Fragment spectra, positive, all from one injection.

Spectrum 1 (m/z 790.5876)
{"masses": [57.034,59.050,117.091,175.133,191.104,329.172,357.204,358.207,359.212,455.314,456.319], "heights": [5,47,17,7,6,11,100,24,5,18,8], "ann": ["C3H5O+","C3H7O+","C6H13O2+","C9H19O3+","","C20H25O4+","C22H29O4+","","","",""]}
-> [M+NH4]+ of C39H80O14; best candidate, uncertain: CC(O)COC(C)COC(C)COC(C)COC(C)COC(C)COC(C)COC(C)COC(C)COC(C)COC(C)COC(C)COC(C)CO. RT 311 s.
Possible structures for C39H80O14 [M+NH4]+ (probability): 0.59 CC(O)COC(C)COC(C)COC(C)COC(C)COC(C)COC(C)COC(C)COC(C)COC(C)COC(C)COC(C)COC(C)CO; 0.41 something else

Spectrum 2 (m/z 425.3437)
{"masses": [69.070,81.070,93.070,95.086,107.085,109.101,121.101,123.117,133.101,135.117,149.096,150.099,151.112,161.096,165.091,189.127,287.200,425.342], "heights": [4,6,3,7,3,8,4,4,4,3,100,10,5,9,5,13,4,13], "ann": ["","C6H9+","","C7H11+","","C8H13+","","","","","C10H13O+","","C10H15O+","C11H13O+","C10H13O2+","C13H17O+","C19H27O2+","precursor"]}
-> [M+H]+ of C29H44O2; a weak lead is alpha-Tocotrienol, CC(C)=CCCC(C)=CCCC(C)=CCCC1(C)CCc2c(C)c(O)c(C)c(C)c2O1 or something close to it. Class: Prenol lipids. RT 310 s.
Possible structures for C29H44O2 [M+H]+ (probability): 0.31 alpha-Tocotrienol, CC(C)=CCCC(C)=CCCC(C)=CCCC1(C)CCc2c(C)c(O)c(C)c(C)c2O1; 0.06 CC(=CCCC(C)=CCCC(C)=CCCC1(C)CCc2c(C)cc(C)c(C)c2O1)CO (in silico); 0.03 CC(C)C1=C2C3CCC4C(C)(CCC5C(C)(C)CCCC54C)C3CCC2(C=O)CC1=O; 0.60 something else

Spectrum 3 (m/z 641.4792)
{"masses": [67.055,81.070,93.070,95.086,107.086,109.101,110.105,123.117,133.101,135.117,147.117,149.133,161.133,163.148,193.122,201.164,257.226,258.230,267.210,275.236,285.221,303.231,304.235,321.242,447.347], "heights": [4,5,3,5,4,75,5,5,3,25,6,7,3,3,6,5,62,11,3,10,9,100,20,5,3], "ann": ["","C6H9+","","C7H11+","C8H11+","C8H13+","","C9H15+","","C10H15+","C11H15+","C11H17+","","","C12H17O2+","C15H21+","C19H29+","","","C19H31O+","C20H29O+","C20H31O2+","","C20H33O3+",""]}
-> Ion formula probably C40H65O6+. RT 304 s.

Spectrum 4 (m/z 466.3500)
{"masses": [69.070,71.086,75.027,81.070,93.070,95.086,105.070,107.085,109.101,119.085,121.101,123.117,125.060,133.101,135.117,143.070,145.101,147.117,149.096,149.132,151.075,159.116,161.133,173.133,191.107,339.268,413.305,430.313], "heights": [30,33,76,67,41,93,37,52,74,38,63,40,37,51,48,41,39,36,70,30,73,38,44,30,40,44,100,69], "ann": ["C5H9+","C5H11+","","C6H9+","C7H9+","C7H11+","C8H9+","C8H11+","C8H13+","C9H11+","C9H13+","C9H15+","C7H9O2+","C10H13+","C10H15+","C7H11O3+","C11H13+","C11H15+","C10H13O+","C11H17+","C9H11O2+","C12H15+","C12H17+","C13H17+","C12H15O2+","C24H35O+","C27H41O3+ loss of 2 H2O + NH3",""]}
-> Likely formula C27H44O5 ([M+NH4]+, ion C27H48NO5+). This scan alone may not settle the call. RT 305 s.

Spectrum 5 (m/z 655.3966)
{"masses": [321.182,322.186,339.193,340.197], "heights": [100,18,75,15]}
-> Ion formula probably C40H56NaO6+. RT 302 s.

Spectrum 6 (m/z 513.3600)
{"masses": [81.070,89.060,93.070,95.085,107.086,109.101,121.101,133.101,145.101,149.096,187.112,207.098,253.195,329.245,343.226,361.235,388.212,393.112,395.111,423.105,425.115,443.130,459.322,477.334,478.336,495.346,496.349,513.359], "heights": [5,3,3,4,4,3,3,3,3,3,3,4,3,5,4,6,4,14,8,3,5,3,4,11,4,24,9,100], "ann": ["C6H9+","","C7H9+","C7H11+","C8H11+","C8H13+","C9H13+","C10H13+","C11H13+","C10H13O+","C13H15O+","","C19H25+","C22H33O2+","C22H31O3+","C22H33O4+","","","","","","","","C32H45O3+ loss of 2 H2O","","C32H47O4+ loss of H2O","","precursor"]}
-> Ion formula probably C32H49O5+. This scan alone may not settle the call. RT 307 s.
Possible structures for C32H48O5 [M+H]+ (probability): 0.25 AKBA, CC(=O)OC1CCC2(C)C(CCC3(C)C2C(=O)C=C2C4C(C)C(C)CCC4(C)CCC23C)C1(C)C(=O)O; 0.75 something else

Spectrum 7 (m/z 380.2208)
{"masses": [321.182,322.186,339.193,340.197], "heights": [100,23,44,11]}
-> Ion formula probably C22H31NNaO3+. This ion alone may not settle the call. RT 303 s.

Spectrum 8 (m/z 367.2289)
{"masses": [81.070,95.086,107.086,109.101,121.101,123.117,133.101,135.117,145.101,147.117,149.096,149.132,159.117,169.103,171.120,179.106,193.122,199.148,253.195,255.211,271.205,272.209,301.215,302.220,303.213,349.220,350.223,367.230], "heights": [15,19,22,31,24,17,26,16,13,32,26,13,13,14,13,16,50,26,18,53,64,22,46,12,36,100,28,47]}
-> Neutral losses: H2O to 349.220, CH2O2 + H2O to 303.213. Fragments with one fitting formula: 159.117 C12H15+, 149.132 C11H17+, 147.117 C11H15+, 145.101 C11H13+, 135.117 C10H15+, 133.101 C10H13+, 123.117 C9H15+, 121.101 C9H13+, 109.101 C8H13+, 107.086 C8H11+, 95.086 C7H11+, 81.070 C6H9+. Formula candidates: C21H35O3S+, score 0.36. RT 310 s.

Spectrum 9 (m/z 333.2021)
{"masses": [81.070,91.054,95.086,107.085,109.101,121.101,133.101,147.080,147.117,159.117,187.112,188.115,199.112,211.148,213.128,227.143,269.190,270.193,271.205,287.200,299.200,315.195,316.199,317.204,333.204], "heights": [3,4,5,5,5,3,4,4,3,3,64,12,4,4,4,4,15,4,3,13,4,100,28,5,40], "ann": ["","C7H7+","C7H11+","C8H11+","C8H13+","","","","","","","","","","","C16H19O+","C17H26NaO+ loss of CH2O2 + H2O","","","C17H28NaO2+ loss of CH2O2","","C18H28NaO3+ loss of H2O","","","precursor"]}
-> Ion formula probably C18H30NaO4+. This ion alone may not settle the call. RT 305 s.

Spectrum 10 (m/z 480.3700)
{"masses": [81.070,95.086,107.086,109.101,119.085,121.101,123.117,133.101,135.117,145.101,147.117,149.096,155.107,159.117,173.132,189.127,199.169,213.164,227.180,253.195,255.211,271.205,281.226,391.299,409.310,410.313,427.320,428.324], "heights": [15,15,10,20,7,11,8,8,8,10,7,99,9,12,8,7,12,11,9,19,11,7,7,8,100,35,48,15], "ann": ["C6H9+","C7H11+","C8H11+","C8H13+","C9H11+","C9H13+","C9H15+","C10H13+","C10H15+","C11H13+","C11H15+","C10H13O+","C9H15O2+","C12H15+","C13H17+","C13H17O+","C12H23O2+","C16H21+","C17H23+","C19H25+","C19H27+","","","C28H39O+ loss of H11NO4","C28H41O2+ loss of H9NO3","","C28H43O3+ loss of 2 H2O + NH3",""]}
-> Likely formula C28H46O5 ([M+NH4]+, ion C28H50NO5+). This scan alone may not settle the call. RT 303 s.

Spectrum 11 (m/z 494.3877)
{"masses": [69.070,81.070,89.060,93.070,95.086,107.085,109.101,121.101,123.117,133.086,133.101,135.117,145.101,147.117,149.096,149.132,151.112,161.133,163.076,165.091,167.107,169.122,253.195,255.211,423.326,424.329,430.167,441.336], "heights": [21,43,45,19,68,25,59,57,54,22,22,23,18,22,34,18,19,18,44,24,27,27,31,64,100,30,22,60], "ann": ["C5H9+","C6H9+","","C7H9+","C7H11+","C8H11+","C8H13+","C9H13+","C9H15+","","C10H13+","C10H15+","C11H13+","C11H15+","C10H13O+","C11H17+","C10H15O+","C12H17+","C10H11O2+","C10H13O2+","C10H15O2+","C10H17O2+","C19H25+","C19H27+","C29H43O2+ loss of H9NO3","","","C29H45O3+ loss of 2 H2O + NH3"]}
-> Ion formula probably C29H52NO5+. This ion alone may not settle the call. RT 309 s.

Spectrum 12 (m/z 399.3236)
{"masses": [69.070,81.070,83.086,93.070,95.086,97.101,105.070,107.086,109.101,119.086,121.101,123.117,133.101,135.117,145.101,147.117,149.133,159.117,161.132,175.148,189.164,215.180,257.227,287.201,296.294,297.297,381.316,399.326], "heights": [15,29,12,12,34,15,11,25,29,16,25,12,18,32,13,26,18,13,35,22,16,21,14,11,100,19,16,80], "ann": ["C5H9+","C6H9+","C6H11+","C7H9+","C7H11+","C7H13+","C8H9+","C8H11+","C8H13+","C9H11+","C9H13+","C9H15+","C10H13+","C10H15+","C11H13+","C11H15+","C11H17+","C12H15+","C12H17+","C13H19+","C14H21+","C16H23+","C19H29+","C19H27O2+","","","C27H41O+ loss of H2O","precursor"]}
-> Ion formula C27H43O2+; adduct and structure open. Class: Steroids and steroid derivatives. RT 308 s.

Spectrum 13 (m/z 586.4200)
{"masses": [89.060,133.086,199.169,200.172], "heights": [12,8,100,11], "ann": ["C4H9O2+ (piece *CCOCCO)","C6H13O3+ (piece *CCOCCOCCO)","C12H23O2+ (piece *CCOC(=O)CCCCCCCCC)",""]}
-> Likely CCCCCCCCCC(=O)OCCOCCOCCOCCOCCOCCOCCOCCOCCO (C28H56O11, [M+NH4]+). Class: Fatty Acyls. RT 304 s.
Possible structures for C28H56O11 [M+NH4]+ (probability): 0.71 CCCCCCCCCC(=O)OCCOCCOCCOCCOCCOCCOCCOCCOCCO; 0.29 something else

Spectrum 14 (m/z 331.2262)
{"masses": [69.070,81.070,83.086,95.085,97.101,107.085,109.101,121.101,133.101,147.117,149.096,150.099,163.112,189.127,197.132,199.148,203.107,239.179,245.226,253.195,263.237,267.174,271.205,272.209,285.184,286.188,313.179,331.227], "heights": [14,18,15,20,12,12,25,20,11,26,100,12,13,16,33,20,21,15,15,29,15,20,83,18,90,26,17,24], "ann": ["C5H9+","C6H9+","C6H11+","C7H11+","C7H13+","C8H11+","C8H13+","C9H13+","C10H13+","C11H15+","C10H13O+","","C11H15O+","C13H17O+","C15H17+","C15H19+","C13H15O2+","C18H23+ loss of C3H8O3","C18H29+ loss of C3H2O3","C19H25+ loss of C2H6O3","","C19H23O+ loss of C2H8O2","C19H27O+ loss of C2H4O2","","C19H25O2+ loss of C2H6O","","","precursor"]}
-> Likely formula C21H30O3 ([M+H]+, ion C21H31O3+). Class: Prenol lipids. RT 309 s.

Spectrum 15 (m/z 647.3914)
{"masses": [89.060,187.112,188.115,269.190,271.206,299.201,315.195,316.199,317.209,331.190,333.204,334.207], "heights": [4,37,7,7,3,3,100,27,9,3,14,3], "ann": ["","C13H15O+","","C19H25O+","","","C20H27O3+","","C20H29O3+","","C20H29O4+",""]}
-> Ion formula probably C40H55O7+. This ion alone may not settle the call. RT 306 s.

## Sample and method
Source: Rattus norvegicus
Mass spectrometer: Q Exactive
Preparation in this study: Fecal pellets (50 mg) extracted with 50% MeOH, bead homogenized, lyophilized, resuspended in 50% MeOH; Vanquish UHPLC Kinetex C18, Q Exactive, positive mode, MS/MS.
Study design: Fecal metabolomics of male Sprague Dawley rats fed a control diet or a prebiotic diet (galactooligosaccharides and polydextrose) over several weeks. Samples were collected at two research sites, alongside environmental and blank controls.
Material: feces
Data set: ONR RatStudy
